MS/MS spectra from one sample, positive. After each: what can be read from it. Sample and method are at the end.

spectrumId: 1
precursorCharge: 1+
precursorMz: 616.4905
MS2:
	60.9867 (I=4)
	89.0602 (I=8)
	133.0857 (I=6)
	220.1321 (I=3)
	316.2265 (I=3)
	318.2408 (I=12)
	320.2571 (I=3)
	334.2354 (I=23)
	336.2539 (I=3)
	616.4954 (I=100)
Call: Low-mass fragments fit 89.0602 C4H9O2+. Commonly read as 89.0602 (polyethylene glycol unit), though other structures fit. Eluted at 6.9 min.

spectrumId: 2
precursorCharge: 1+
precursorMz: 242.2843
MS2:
	142.1590 (I=3) [C9H20N+]
	184.2057 (I=1) [C12H26N+ loss of C4H10]
	186.2214 (I=2) [C12H28N+ loss of C4H8]
	242.2841 (I=100) [precursor]
Call: [M]+ of C16H36N; probably Tetrabutylammonium, CCCC[N+](CCCC)(CCCC)CCCC or a near isomer. Eluted at 6.7 min.
Candidates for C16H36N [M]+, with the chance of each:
  0.48 Tetrabutylammonium, CCCC[N+](CCCC)(CCCC)CCCC
  0.52 other

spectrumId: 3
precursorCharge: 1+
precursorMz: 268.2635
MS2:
	57.0704 (I=2) [C4H9+]
	58.0657 (I=1) [C3H8N+]
	71.0861 (I=1) [C5H11+]
	81.0704 (I=1) [C6H9+]
	85.1015 (I=1) [C6H13+]
	95.0859 (I=1) [C7H11+]
	109.1010 (I=1) [C8H13+]
	211.2057 (I=1) [C14H27O+ loss of C3H7N]
	212.1196 (I=3)
	268.2634 (I=100) [precursor]
Call: Composition C17H34NO+; not identified further. Eluted at 7.0 min.

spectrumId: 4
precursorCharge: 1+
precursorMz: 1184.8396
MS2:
	100.1124 (I=69) [C6H14N+]
	156.1023 (I=69) [C8H14NO2+]
	171.1500 (I=57) [C9H19N2O+]
	199.1446 (I=85) [C10H19N2O2+]
	224.1645 (I=100) [C13H22NO2+]
	251.1756 (I=52) [C14H23N2O2+]
	298.2116 (I=64) [C11H24N9O+]
	322.2119 (I=77) [C13H24N9O+]
	323.2331 (I=53) [C18H31N2O3+]
	425.3139 (I=72)
Call: Tentatively CC=CCC(C)C=C1C(=O)NC(CC)C(=O)N(C)CC(=O)N(C)C(CC(C)C)C(=O)NC(C(C)C)C(=O)N(C)C(CC(C)C)C(=O)NC(C)C(=O)NC(C)C(=O)N(C)C(CC(C)C)C(=O)N(C)C(CC(C)C)C(=O)N(C)C(C(C)C)C(=O)N1C or a related isomer (C62H109N11O11, [M+H]+). Eluted at 7.0 min.
Candidates, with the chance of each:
  0.21 CC=CCC(C)C=C1C(=O)NC(CC)C(=O)N(C)CC(=O)N(C)C(CC(C)C)C(=O)NC(C(C)C)C(=O)N(C)C(CC(C)C)C(=O)NC(C)C(=O)NC(C)C(=O)N(C)C(CC(C)C)C(=O)N(C)C(CC(C)C)C(=O)N(C)C(C(C)C)C(=O)N1C as [M+H]+
  0.05 CC=CCC(C)C1CC(C)C2C(=O)N(C)C1C(=O)NC(CC)C(=O)N(C)CC(=O)N(C)C(CC(C)C)C(=O)NC(C(C)C)C(=O)N(C)C(CC(C)C)C(=O)NC(C)C(=O)NC(C)C(=O)N(C)C(CC(C)C)C(=O)N(C)C(CC(C)C)C(=O)N2C as [M+H]+
  0.03 Isocyclosporin A, CC=CCC(C)C1OC(=O)C(C(C)C)N(C)C(=O)C(CC(C)C)N(C)C(=O)C(CC(C)C)N(C)C(=O)C(C)NC(=O)C(C)NC(=O)C(CC(C)C)N(C)C(=O)C(C(C)C)NC(=O)C(CC(C)C)N(C)C(=O)CN(C)C(=O)C(CC)NC(=O)C1NC as [M+H-H2O]+
  0.71 other

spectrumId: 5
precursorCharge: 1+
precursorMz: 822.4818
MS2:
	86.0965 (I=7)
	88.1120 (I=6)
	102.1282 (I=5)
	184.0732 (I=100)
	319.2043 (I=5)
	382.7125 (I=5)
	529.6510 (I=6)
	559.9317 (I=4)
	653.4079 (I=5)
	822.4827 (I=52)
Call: Low-mass fragments fit 102.1282 C6H16N+, 88.1120 C5H14N+, 86.0965 C5H12N+. Eluted at 7.0 min.

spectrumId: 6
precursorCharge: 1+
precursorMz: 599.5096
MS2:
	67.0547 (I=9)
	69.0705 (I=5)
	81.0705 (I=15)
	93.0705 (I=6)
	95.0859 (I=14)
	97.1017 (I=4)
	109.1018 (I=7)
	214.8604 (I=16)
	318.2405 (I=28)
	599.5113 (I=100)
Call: Low-mass fragments fit 109.1018 C8H13+, 97.1017 C7H13+, 95.0859 C7H11+, 93.0705 C7H9+, 81.0705 C6H9+, 69.0705 C5H9+, 67.0547 C5H7+. Eluted at 6.9 min.

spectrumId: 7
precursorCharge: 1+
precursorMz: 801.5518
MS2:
	184.0734 (I=19) [C9H12O4+•]
	219.1744 (I=100) [C15H23O+]
Call: Tentatively CC(C)(C)c1cc(Cn2c(=O)n(Cc3cc(C(C)(C)C)c(O)c(C(C)(C)C)c3)c(=O)n(Cc3ccc(C(C)(C)C)c(O)c3C(C)(C)C)c2=O)cc(C(C)(C)C)c1O or a related isomer (C48H69N3O6, [M+NH4]+). A better scan would help confirm this. Eluted at 7.0 min.
Candidates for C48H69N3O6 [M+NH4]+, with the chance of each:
  0.30 Irganox 3114, CC(C)(C)c1cc(Cn2c(=O)n(Cc3cc(C(C)(C)C)c(O)c(C(C)(C)C)c3)c(=O)n(Cc3cc(C(C)(C)C)c(O)c(C(C)(C)C)c3)c2=O)cc(C(C)(C)C)c1O
  0.04 CC(C)(C)c1cc(Cn2c(=O)n(Cc3cc(C(C)(C)C)c(O)c(C(C)(C)C)c3)c(=O)n(Cc3ccc(C(C)(C)C)c(O)c3C(C)(C)C)c2=O)cc(C(C)(C)C)c1O
  0.66 other

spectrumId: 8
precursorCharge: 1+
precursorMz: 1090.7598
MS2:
	100.1124 (I=60) [C6H14N+]
	114.0916 (I=47) [C6H12NO+]
	142.0863 (I=88) [C7H12NO2+]
	156.1019 (I=59) [C8H14NO2+]
	199.1442 (I=70) [C10H19N2O2+]
	224.1644 (I=100)
	298.2126 (I=44) [C15H28N3O3+]
	397.2799 (I=34)
	425.3120 (I=48)
	694.4836 (I=30)
Call: Ion C55H100N11O11+, likely [M+H]+ of C55H99N11O11; structure open. Eluted at 7.0 min.
Candidates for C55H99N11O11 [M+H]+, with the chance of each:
  0.17 CCC1NC(=O)CN(C)C(=O)C(C(C)C)N(C)C(=O)C(CC(C)C)N(C)C(=O)C(CC(C)C)N(C)C(=O)C(C)NC(=O)C(C)NC(=O)C(CC(C)C)N(C)C(=O)C(C(C)C)NC(=O)C(CC(C)C)N(C)C(=O)CN(C)C1=O
  0.83 other

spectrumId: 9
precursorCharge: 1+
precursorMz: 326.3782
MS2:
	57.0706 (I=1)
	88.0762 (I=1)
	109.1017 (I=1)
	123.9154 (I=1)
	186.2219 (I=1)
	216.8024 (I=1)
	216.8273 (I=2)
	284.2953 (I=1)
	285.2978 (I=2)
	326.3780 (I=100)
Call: Composition C22H48N+; not identified further. Eluted at 6.7 min.

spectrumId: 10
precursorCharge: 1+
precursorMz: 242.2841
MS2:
	142.1590 (I=3) [C9H20N+]
	184.2061 (I=1) [C12H26N+ loss of C4H10]
	186.2216 (I=2) [C12H28N+ loss of C4H8]
	242.2841 (I=100) [precursor]
Call: [M]+ of C16H36N; probably Tetrabutylammonium, CCCC[N+](CCCC)(CCCC)CCCC or a near isomer. Eluted at 6.9 min.
Candidates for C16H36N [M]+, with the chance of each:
  0.48 Tetrabutylammonium, CCCC[N+](CCCC)(CCCC)CCCC
  0.52 other

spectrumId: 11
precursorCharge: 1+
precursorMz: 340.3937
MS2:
	57.0705 (I=1) [C4H9+]
	60.0815 (I=1) [C3H10N+]
	60.9855 (I=1)
	340.3941 (I=100) [precursor]
Call: Best ion formula, uncertain: C23H50N+. Eluted at 6.8 min.

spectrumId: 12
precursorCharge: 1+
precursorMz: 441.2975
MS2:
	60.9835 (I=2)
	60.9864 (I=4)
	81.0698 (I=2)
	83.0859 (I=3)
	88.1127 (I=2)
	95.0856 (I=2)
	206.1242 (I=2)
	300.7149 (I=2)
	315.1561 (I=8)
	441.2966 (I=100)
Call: Best ion formula, uncertain: C26H42NaO4+. Eluted at 7.0 min.

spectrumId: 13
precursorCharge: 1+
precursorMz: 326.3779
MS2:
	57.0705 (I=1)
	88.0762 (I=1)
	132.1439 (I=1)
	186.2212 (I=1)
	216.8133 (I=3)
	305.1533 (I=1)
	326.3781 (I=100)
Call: Best ion formula, uncertain: C22H48N+. Eluted at 7.0 min.

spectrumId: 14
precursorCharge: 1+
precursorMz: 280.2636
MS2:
	69.0705 (I=22) [C5H9+]
	81.0705 (I=30) [C6H9+]
	83.0861 (I=26) [C6H11+]
	95.0859 (I=40) [C7H11+]
	97.1016 (I=19) [C7H13+]
	109.1016 (I=36) [C8H13+]
	123.1169 (I=15) [C9H15+]
	245.2264 (I=53) [C18H29+ loss of H2O + NH3]
	263.2369 (I=53) [C18H31O+ loss of NH3]
	280.2636 (I=100) [precursor]
Call: Likely the lipid FA 18:2 amide (C18H33NO, [M+H]+). Eluted at 6.8 min.

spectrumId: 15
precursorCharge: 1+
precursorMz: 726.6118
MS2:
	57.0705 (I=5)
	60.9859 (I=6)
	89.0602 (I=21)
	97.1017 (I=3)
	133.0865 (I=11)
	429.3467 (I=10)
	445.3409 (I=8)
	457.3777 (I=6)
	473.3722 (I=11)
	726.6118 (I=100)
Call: Low-mass fragments fit 133.0865 C6H13O3+, 97.1017 C7H13+, 89.0602 C4H9O2+, 57.0705 C4H9+. Commonly read as 133.0865 (polyethylene glycol unit), 89.0602 (polyethylene glycol unit), though other structures fit. Eluted at 6.8 min.

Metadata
Species: Mus musculus
MS platform: Thermo Q Exactive HF-X Orbitrap
Extract: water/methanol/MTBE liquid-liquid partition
Genotype: wild type
Material: liver
Strain: C57BL/6J
Method: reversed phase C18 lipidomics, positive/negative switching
Sample: chromatography: Reversed phase; Acquity BEH C18 (100 x 2.1mm, 1.7um)
Dataset: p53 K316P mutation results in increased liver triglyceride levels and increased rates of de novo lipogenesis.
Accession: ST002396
